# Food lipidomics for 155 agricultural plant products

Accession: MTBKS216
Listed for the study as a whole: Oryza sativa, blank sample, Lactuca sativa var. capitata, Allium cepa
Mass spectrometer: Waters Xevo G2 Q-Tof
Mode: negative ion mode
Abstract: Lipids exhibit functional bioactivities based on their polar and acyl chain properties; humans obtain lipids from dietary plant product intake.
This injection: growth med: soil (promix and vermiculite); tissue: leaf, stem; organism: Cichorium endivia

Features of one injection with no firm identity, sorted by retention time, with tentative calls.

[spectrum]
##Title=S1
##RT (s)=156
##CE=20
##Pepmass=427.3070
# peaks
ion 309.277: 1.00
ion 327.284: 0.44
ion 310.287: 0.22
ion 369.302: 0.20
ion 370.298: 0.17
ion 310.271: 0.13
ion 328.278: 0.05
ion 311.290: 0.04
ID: Best ion formula, uncertain: C24H43O6-. A better scan would help confirm this.

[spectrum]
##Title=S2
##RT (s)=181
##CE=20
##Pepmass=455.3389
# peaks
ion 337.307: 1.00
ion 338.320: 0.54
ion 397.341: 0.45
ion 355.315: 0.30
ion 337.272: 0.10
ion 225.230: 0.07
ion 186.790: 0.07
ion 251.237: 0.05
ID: Best ion formula, uncertain: C26H47O6-. A better scan would help confirm this. Much of the strong signal is not assigned to this ion.

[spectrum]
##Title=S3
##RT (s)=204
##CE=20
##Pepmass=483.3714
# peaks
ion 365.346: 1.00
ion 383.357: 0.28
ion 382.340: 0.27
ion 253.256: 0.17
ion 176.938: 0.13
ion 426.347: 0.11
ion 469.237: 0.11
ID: Best ion formula, uncertain: C28H51O6-. A better scan would help confirm this. Much of the strong signal is not assigned to this ion.

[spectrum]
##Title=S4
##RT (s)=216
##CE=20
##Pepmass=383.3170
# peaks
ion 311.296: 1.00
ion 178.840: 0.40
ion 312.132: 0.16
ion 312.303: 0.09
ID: Ion C23H43O4-, likely [M-H]- of C23H44O4; structure open. (p = 0.78)

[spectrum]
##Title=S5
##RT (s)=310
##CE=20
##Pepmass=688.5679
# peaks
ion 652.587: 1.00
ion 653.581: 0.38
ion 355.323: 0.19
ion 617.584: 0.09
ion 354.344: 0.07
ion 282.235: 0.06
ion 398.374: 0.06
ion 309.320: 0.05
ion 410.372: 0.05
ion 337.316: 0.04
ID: A weak lead: Cer 40:1;O4, C40H79NO5, [M+Cl]-. Another ion of the same compound would help confirm this. (p = 0.51)
